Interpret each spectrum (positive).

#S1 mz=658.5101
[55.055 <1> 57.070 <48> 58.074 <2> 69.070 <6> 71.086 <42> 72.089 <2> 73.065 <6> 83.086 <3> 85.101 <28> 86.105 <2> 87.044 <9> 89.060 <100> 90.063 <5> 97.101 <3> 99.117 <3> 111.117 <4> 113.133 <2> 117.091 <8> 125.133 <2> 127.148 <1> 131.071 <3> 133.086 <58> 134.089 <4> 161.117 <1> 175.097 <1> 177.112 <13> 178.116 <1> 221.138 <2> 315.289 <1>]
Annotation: [M+NH4]+ of C33H68O11; a weak lead is C13-Alcohol-10-ethoxylate, CCCCCCCCCCCCCOCCOCCOCCOCCOCCOCCOCCOCCOCCOCCO or something close to it. Likely class: Organooxygen compounds. Confidence 0.52. RT 352 s.
Peaks:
- m/z 57.070 C4H9+
- m/z 69.070 C5H9+
- m/z 71.086 C5H11+
- m/z 73.065 C4H9O+
- m/z 85.101 C6H13+
- m/z 87.044 C4H7O2+
- m/z 89.060 C4H9O2+
- m/z 117.091 C6H13O2+
- m/z 133.086 C6H13O3+
- m/z 177.112 C8H17O4+
Chance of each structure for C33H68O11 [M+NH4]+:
- C13-Alcohol-10-ethoxylate, CCCCCCCCCCCCCOCCOCCOCCOCCOCCOCCOCCOCCOCCOCCO, p=0.38
- CC(C)CCCCCCCCCCOCCOCCOCCOCCOCCOCCOCCOCCOCCOCCO, p=0.04
- not listed, p=0.58

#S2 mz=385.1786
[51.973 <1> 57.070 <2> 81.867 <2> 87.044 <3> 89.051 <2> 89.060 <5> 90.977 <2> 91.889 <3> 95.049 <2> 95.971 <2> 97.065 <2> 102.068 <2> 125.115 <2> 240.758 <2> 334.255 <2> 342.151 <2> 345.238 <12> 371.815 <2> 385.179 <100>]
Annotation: Small ions: 97.065 C6H9O+, 95.049 C6H7O+, 89.060 C4H9O2+, 87.044 C4H7O2+, 57.070 C4H9+. Commonly read as 89.060 (polyethylene glycol unit), though other structures fit. RT 359 s.

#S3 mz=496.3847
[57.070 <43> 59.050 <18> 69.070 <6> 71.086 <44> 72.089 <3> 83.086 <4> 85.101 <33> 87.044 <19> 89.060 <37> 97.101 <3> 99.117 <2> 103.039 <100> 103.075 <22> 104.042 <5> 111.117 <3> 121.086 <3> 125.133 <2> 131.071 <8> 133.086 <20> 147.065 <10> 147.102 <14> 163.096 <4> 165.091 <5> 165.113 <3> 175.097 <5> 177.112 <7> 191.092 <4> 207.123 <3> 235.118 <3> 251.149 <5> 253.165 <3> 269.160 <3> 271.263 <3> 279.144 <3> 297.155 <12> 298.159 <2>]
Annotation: [M+NH4]+ of C25H50O8; a weak lead is CCCCCCCCCCCCCOCCOCCOCCOCCOCCOCC(=O)O or something close to it. Likely class: Carboxylic acids and derivatives. Confidence 0.60. RT 361 s.
Peaks:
- m/z 57.070 C4H9+
- m/z 59.050 C3H7O+
- m/z 69.070 C5H9+
- m/z 71.086 C5H11+
- m/z 85.101 C6H13+
- m/z 87.044 C4H7O2+
- m/z 89.060 C4H9O2+
- m/z 103.039 C4H7O3+
- m/z 103.075 C5H11O2+
- m/z 131.071 C6H11O3+
- m/z 133.086 C6H13O3+
- m/z 147.065 C6H11O4+
- m/z 147.102 C7H15O3+
- m/z 165.091 C10H13O2+
- m/z 175.097 C8H15O4+
- m/z 177.112 C8H17O4+
- m/z 251.149 C11H23O6+
- m/z 297.155 C12H25O8+ (loss of C13H29N)
Chance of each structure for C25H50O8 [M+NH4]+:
- CCCCCCCCCCCCCOCCOCCOCCOCCOCCOCC(=O)O, p=0.60
- not listed, p=0.40

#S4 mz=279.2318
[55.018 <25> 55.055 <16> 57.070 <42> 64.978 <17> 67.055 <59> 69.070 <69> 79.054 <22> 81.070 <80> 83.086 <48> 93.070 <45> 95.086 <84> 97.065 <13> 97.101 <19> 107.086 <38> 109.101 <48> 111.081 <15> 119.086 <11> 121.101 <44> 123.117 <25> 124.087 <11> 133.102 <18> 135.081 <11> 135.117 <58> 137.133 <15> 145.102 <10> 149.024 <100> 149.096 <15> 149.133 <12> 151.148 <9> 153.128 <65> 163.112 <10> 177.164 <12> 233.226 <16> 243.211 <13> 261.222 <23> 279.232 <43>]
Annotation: Ion formula C18H31O2+; adduct and structure open. Likely class: Fatty Acyls. Confidence 1.00. RT 355 s.
Peaks:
- m/z 55.018 C3H3O+
- m/z 55.055 C4H7+
- m/z 57.070 C4H9+
- m/z 67.055 C5H7+
- m/z 69.070 C5H9+
- m/z 79.054 C6H7+
- m/z 81.070 C6H9+ (loss of C12H22O2)
- m/z 83.086 C6H11+ (loss of C12H20O2)
- m/z 93.070 C7H9+ (loss of C11H22O2)
- m/z 95.086 C7H11+ (loss of C11H20O2)
- m/z 97.065 C6H9O+ (loss of C12H22O)
- m/z 97.101 C7H13+ (loss of C11H18O2)
- m/z 107.086 C8H11+ (loss of C10H20O2)
- m/z 109.101 C8H13+ (loss of C10H18O2)
- m/z 111.081 C7H11O+ (loss of C11H20O)
- m/z 119.086 C9H11+ (loss of C9H20O2)
- m/z 121.101 C9H13+ (loss of C9H18O2)
- m/z 123.117 C9H15+ (loss of C9H16O2)
- m/z 133.102 C10H13+ (loss of C8H18O2)
- m/z 135.081 C9H11O+ (loss of C9H20O)
- m/z 135.117 C10H15+ (loss of C8H16O2)
- m/z 137.133 C10H17+ (loss of C8H14O2)
- m/z 145.102 C11H13+ (loss of C7H18O2)
- m/z 149.096 C10H13O+ (loss of C8H18O)
- m/z 149.133 C11H17+ (loss of C7H14O2)
- m/z 151.148 C11H19+ (loss of C7H12O2)
- m/z 153.128 C10H17O+ (loss of C8H14O)
- m/z 163.112 C11H15O+ (loss of C7H16O)
- m/z 177.164 C13H21+ (loss of C5H10O2)
- m/z 233.226 C17H29+ (loss of CH2O2)
- m/z 243.211 C18H27+ (loss of 2 H2O)
- m/z 261.222 C18H29O+ (loss of H2O)
- m/z 279.232 C18H31O2+ precursor

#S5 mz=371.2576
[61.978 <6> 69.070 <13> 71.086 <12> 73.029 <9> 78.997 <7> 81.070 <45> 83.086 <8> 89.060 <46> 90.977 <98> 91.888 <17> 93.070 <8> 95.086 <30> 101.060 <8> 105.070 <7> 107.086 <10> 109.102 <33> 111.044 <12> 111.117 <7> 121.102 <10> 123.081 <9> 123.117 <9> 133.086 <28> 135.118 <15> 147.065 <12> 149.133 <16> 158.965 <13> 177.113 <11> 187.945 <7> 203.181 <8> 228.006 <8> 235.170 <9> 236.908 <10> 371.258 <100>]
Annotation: Tentative composition C24H35O3+. Confidence 0.65. RT 349 s.
Peaks:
- m/z 69.070 C5H9+
- m/z 71.086 C5H11+
- m/z 73.029 C3H5O2+
- m/z 81.070 C6H9+
- m/z 83.086 C6H11+
- m/z 93.070 C7H9+
- m/z 95.086 C7H11+
- m/z 101.060 C5H9O2+
- m/z 105.070 C8H9+
- m/z 107.086 C8H11+
- m/z 109.102 C8H13+
- m/z 111.044 C6H7O2+
- m/z 111.117 C8H15+
- m/z 121.102 C9H13+
- m/z 123.081 C8H11O+
- m/z 123.117 C9H15+
- m/z 135.118 C10H15+
- m/z 149.133 C11H17+
- m/z 235.170 C15H23O2+ (loss of C9H12O)
- m/z 371.258 C24H35O3+ precursor

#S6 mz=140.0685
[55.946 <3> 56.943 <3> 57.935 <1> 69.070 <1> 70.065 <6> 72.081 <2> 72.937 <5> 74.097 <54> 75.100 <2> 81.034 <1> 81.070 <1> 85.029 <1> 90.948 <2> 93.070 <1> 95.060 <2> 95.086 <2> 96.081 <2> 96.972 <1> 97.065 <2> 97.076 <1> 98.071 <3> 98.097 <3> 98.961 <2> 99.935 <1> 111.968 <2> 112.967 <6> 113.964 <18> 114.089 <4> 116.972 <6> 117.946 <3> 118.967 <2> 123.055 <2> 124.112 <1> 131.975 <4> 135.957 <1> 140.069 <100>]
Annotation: Tentative composition C5H11NNaO2+. The call may need more than this one scan. RT 357 s.

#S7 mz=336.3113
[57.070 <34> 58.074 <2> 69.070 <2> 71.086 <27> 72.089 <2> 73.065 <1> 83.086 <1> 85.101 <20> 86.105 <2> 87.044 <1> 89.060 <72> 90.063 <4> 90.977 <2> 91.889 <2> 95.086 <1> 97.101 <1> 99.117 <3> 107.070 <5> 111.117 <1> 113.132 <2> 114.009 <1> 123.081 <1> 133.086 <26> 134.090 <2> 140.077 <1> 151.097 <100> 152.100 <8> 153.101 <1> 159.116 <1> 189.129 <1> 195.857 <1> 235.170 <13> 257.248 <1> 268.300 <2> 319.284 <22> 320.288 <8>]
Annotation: Likely Triethylene Glycol Monododecyl Ether, CCCCCCCCCCCCOCCOCCOCCO or a close isomer (C18H38O4, [M+NH4]+). Likely class: Organooxygen compounds. Confidence 0.78. RT 355 s.
Peaks:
- m/z 57.070 C4H9+
- m/z 71.086 C5H11+
- m/z 85.101 C6H13+
- m/z 107.070 C4H11O3+
- m/z 151.097 C6H15O4+ (loss of C12H27N)
- m/z 319.284 C18H39O4+ (loss of NH3)
Chance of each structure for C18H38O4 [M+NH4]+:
- Triethylene Glycol Monododecyl Ether, CCCCCCCCCCCCOCCOCCOCCO, p=0.78
- 2-[2-[2-(10-methylundecoxy)ethoxy]ethoxy]ethanol, CC(C)CCCCCCCCCOCCOCCOCCO, p=0.03
- not listed, p=0.19

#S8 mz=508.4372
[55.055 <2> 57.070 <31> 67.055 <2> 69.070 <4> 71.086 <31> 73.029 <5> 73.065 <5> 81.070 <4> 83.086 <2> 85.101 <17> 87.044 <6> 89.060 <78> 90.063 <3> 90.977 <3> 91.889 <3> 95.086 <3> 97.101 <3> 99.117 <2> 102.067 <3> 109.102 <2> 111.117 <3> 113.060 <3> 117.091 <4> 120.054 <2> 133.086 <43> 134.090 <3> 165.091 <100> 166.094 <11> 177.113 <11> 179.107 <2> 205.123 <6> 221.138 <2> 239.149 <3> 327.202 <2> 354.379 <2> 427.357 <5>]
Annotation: Tentative composition C31H58NO4+. Confidence 0.51. RT 360 s.
Peaks:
- m/z 57.070 C4H9+
- m/z 69.070 C5H9+
- m/z 71.086 C5H11+
- m/z 73.029 C3H5O2+
- m/z 73.065 C4H9O+
- m/z 81.070 C6H9+
- m/z 85.101 C6H13+
- m/z 87.044 C4H7O2+
- m/z 117.091 C6H13O2+
- m/z 165.091 C10H13O2+
- m/z 205.123 C13H17O2+
- m/z 427.357 C29H47O2+ (loss of C2H11NO2)

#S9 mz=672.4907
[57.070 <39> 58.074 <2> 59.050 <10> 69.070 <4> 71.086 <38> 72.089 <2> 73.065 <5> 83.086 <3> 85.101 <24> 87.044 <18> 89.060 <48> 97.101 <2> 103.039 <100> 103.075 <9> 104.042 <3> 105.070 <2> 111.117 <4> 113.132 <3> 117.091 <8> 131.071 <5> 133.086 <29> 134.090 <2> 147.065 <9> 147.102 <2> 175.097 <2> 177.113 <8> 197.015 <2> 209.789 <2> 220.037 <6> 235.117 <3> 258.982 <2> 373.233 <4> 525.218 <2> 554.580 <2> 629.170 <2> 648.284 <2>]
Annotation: [M+NH4]+ of C33H66O12; a weak lead is CCCCCCCCCCCCCOCCOCCOCCOCCOCCOCCOCCOCCOCCOCC(=O)O or something close to it. Likely class: Carboxylic acids and derivatives. Confidence 0.53. RT 357 s.
Peaks:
- m/z 57.070 C4H9+
- m/z 59.050 C3H7O+
- m/z 69.070 C5H9+
- m/z 71.086 C5H11+
- m/z 73.065 C4H9O+
- m/z 85.101 C6H13+
- m/z 87.044 C4H7O2+
- m/z 89.060 C4H9O2+
- m/z 103.039 C4H7O3+
- m/z 103.075 C5H11O2+
- m/z 111.117 C8H15+
- m/z 117.091 C6H13O2+
- m/z 131.071 C6H11O3+
- m/z 133.086 C6H13O3+
- m/z 147.065 C6H11O4+
- m/z 177.113 C8H17O4+
Chance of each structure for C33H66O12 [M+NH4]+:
- CCCCCCCCCCCCCOCCOCCOCCOCCOCCOCCOCCOCCOCCOCC(=O)O, p=0.53
- not listed, p=0.47

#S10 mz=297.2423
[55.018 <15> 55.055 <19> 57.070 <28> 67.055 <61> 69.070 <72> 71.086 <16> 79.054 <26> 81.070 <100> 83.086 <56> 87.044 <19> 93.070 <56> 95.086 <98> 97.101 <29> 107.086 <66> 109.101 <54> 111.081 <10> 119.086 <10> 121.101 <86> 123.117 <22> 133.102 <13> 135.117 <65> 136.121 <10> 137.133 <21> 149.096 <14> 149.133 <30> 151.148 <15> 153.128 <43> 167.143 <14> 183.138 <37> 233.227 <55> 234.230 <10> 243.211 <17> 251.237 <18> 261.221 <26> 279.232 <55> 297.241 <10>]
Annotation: Tentatively the lipid FA 18:1;O2 (C18H34O4, [M+H-H2O]+). Confidence 0.53. RT 356 s.
Peaks:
- m/z 55.018 C3H3O+
- m/z 55.055 C4H7+
- m/z 57.070 C4H9+
- m/z 67.055 C5H7+
- m/z 69.070 C5H9+
- m/z 71.086 C5H11+
- m/z 79.054 C6H7+
- m/z 81.070 C6H9+
- m/z 83.086 C6H11+
- m/z 87.044 C4H7O2+
- m/z 93.070 C7H9+
- m/z 95.086 C7H11+
- m/z 97.101 C7H13+
- m/z 107.086 C8H11+ (loss of C10H22O3)
- m/z 109.101 C8H13+ (loss of C10H20O3)
- m/z 111.081 C7H11O+ (loss of C11H22O2)
- m/z 119.086 C9H11+ (loss of C9H22O3)
- m/z 121.101 C9H13+ (loss of C9H20O3)
- m/z 123.117 C9H15+ (loss of C9H18O3)
- m/z 133.102 C10H13+ (loss of C8H20O3)
- m/z 135.117 C10H15+ (loss of C8H18O3)
- m/z 137.133 C10H17+ (loss of C8H16O3)
- m/z 149.096 C10H13O+ (loss of C8H20O2)
- m/z 149.133 C11H17+ (loss of C7H16O3)
- m/z 151.148 C11H19+ (loss of C7H14O3)
- m/z 153.128 C10H17O+ (loss of C8H16O2)
- m/z 167.143 C11H19O+ (loss of C7H14O2)
- m/z 183.138 C11H19O2+ (loss of C7H14O)
- m/z 233.227 C17H29+ (loss of CH2O2 + H2O)
- m/z 243.211 C18H27+ (loss of 3 H2O)
- m/z 251.237 C17H31O+ (loss of CH2O2)
- m/z 261.221 C18H29O+ (loss of 2 H2O)
- m/z 279.232 C18H31O2+ (loss of H2O)
- m/z 297.241 C18H33O3+ precursor

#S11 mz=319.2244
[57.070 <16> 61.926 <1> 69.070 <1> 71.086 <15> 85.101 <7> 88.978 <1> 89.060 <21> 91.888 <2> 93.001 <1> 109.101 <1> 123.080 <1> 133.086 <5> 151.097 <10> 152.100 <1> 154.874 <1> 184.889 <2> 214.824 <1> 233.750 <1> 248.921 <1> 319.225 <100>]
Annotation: Tentative composition C18H32NaO3+. This scan alone may not settle the call. Confidence 0.72. RT 351 s.
Peaks:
- m/z 57.070 C4H9+
- m/z 69.070 C5H9+
- m/z 71.086 C5H11+
- m/z 85.101 C6H13+
- m/z 109.101 C8H13+
- m/z 123.080 C8H11O+ (loss of C10H21NaO2)
- m/z 319.225 C18H32NaO3+ precursor

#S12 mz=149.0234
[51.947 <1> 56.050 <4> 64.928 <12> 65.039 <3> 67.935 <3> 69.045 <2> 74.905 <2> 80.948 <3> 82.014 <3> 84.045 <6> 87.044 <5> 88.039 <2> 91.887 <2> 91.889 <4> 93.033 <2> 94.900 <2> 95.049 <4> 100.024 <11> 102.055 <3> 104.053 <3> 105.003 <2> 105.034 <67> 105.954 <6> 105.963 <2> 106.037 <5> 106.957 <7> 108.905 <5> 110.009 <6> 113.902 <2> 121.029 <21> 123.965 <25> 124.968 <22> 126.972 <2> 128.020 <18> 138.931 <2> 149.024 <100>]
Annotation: Tentative composition C8H5O3+. RT 350 s.

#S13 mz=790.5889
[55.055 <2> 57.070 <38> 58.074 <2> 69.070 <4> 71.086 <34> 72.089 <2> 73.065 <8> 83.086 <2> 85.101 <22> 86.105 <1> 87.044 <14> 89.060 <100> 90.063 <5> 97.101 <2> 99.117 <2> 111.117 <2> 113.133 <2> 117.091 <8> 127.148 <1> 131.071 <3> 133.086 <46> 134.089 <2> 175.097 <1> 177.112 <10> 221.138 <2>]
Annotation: C39H84NO14+; most likely C39H80O14 as [M+NH4]+. No structure assigned. Likely class: Organooxygen compounds. Confidence 0.90. RT 357 s.
Peaks:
- m/z 57.070 C4H9+
- m/z 71.086 C5H11+
- m/z 73.065 C4H9O+
- m/z 85.101 C6H13+
- m/z 87.044 C4H7O2+
- m/z 89.060 C4H9O2+
- m/z 117.091 C6H13O2+
- m/z 133.086 C6H13O3+
- m/z 177.112 C8H17O4+
Chance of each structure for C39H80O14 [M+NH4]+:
- CCCCCCCCCCCCCOCCOCCOCCOCCOCCOCCOCCOCCOCCOCCOCCOCCOCCO, p=0.26
- CC(C)CCCCCCCCCCOCCOCCOCCOCCOCCOCCOCCOCCOCCOCCOCCOCCOCCO, p=0.05
- not listed, p=0.69

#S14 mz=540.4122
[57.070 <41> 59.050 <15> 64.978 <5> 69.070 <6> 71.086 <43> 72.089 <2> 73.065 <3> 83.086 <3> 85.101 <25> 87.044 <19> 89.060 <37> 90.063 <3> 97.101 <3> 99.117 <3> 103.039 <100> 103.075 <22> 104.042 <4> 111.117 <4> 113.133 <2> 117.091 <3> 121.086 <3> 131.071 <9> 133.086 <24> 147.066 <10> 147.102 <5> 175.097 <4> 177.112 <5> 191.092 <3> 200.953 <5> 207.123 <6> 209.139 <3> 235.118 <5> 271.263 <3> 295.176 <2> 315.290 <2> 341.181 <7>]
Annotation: [M+NH4]+ of C27H54O9; a weak lead is CCCCCCCCCCCCCOCCOCCOCCOCCOCCOCCOCC(=O)O or something close to it. Likely class: Carboxylic acids and derivatives. Confidence 0.68. RT 360 s.
Peaks:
- m/z 57.070 C4H9+
- m/z 59.050 C3H7O+
- m/z 69.070 C5H9+
- m/z 71.086 C5H11+
- m/z 85.101 C6H13+
- m/z 87.044 C4H7O2+
- m/z 89.060 C4H9O2+
- m/z 103.039 C4H7O3+
- m/z 103.075 C5H11O2+
- m/z 111.117 C8H15+
- m/z 131.071 C6H11O3+
- m/z 133.086 C6H13O3+
- m/z 147.066 C6H11O4+
- m/z 147.102 C7H15O3+
- m/z 175.097 C8H15O4+
- m/z 177.112 C8H17O4+
- m/z 207.123 C9H19O5+
- m/z 235.118 C10H19O6+
- m/z 341.181 C14H29O9+ (loss of C13H29N)
Chance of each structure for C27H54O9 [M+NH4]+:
- CCCCCCCCCCCCCOCCOCCOCCOCCOCCOCCOCC(=O)O, p=0.68
- not listed, p=0.32

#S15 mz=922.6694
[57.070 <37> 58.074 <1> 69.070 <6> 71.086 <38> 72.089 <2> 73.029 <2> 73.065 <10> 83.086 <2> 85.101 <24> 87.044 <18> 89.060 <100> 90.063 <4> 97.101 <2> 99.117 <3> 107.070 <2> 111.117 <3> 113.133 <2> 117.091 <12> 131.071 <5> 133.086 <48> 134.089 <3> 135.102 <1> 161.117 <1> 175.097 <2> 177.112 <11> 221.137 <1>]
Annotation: [M+NH4]+ of C45H92O17; a weak lead is CCCCCCCCCCCCCOCCOCCOCCOCCOCCOCCOCCOCCOCCOCCOCCOCCOCCOCCOCCOCCO or something close to it. Confidence 0.51. RT 347 s.
Peaks:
- m/z 57.070 C4H9+
- m/z 69.070 C5H9+
- m/z 71.086 C5H11+
- m/z 73.065 C4H9O+
- m/z 85.101 C6H13+
- m/z 87.044 C4H7O2+
- m/z 89.060 C4H9O2+
- m/z 117.091 C6H13O2+
- m/z 131.071 C6H11O3+
- m/z 133.086 C6H13O3+
- m/z 177.112 C8H17O4+
Chance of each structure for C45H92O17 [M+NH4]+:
- CCCCCCCCCCCCCOCCOCCOCCOCCOCCOCCOCCOCCOCCOCCOCCOCCOCCOCCOCCOCCO, p=0.33
- CC(C)CCCCCCCCCCOCCOCCOCCOCCOCCOCCOCCOCCOCCOCCOCCOCCOCCOCCOCCOCCO, p=0.09
- not listed, p=0.58

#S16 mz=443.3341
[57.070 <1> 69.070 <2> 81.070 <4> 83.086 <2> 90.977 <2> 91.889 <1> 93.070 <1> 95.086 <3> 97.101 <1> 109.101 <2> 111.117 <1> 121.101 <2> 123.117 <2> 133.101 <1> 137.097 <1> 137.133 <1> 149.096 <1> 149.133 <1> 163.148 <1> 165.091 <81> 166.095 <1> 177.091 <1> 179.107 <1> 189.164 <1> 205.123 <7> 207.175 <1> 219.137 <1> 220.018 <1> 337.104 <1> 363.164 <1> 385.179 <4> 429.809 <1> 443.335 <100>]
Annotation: C23H48NaO6+; most likely C23H48O6 as [M+Na]+. No structure assigned. Likely class: Organooxygen compounds. Another ion of the same compound would help confirm this. Confidence 0.90. RT 360 s.
Peaks:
- m/z 81.070 C6H9+
- m/z 165.091 C10H13O2+
- m/z 443.335 C23H48NaO6+ precursor

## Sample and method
Organism: Homo sapiens
Instrument: Q Exactive
Study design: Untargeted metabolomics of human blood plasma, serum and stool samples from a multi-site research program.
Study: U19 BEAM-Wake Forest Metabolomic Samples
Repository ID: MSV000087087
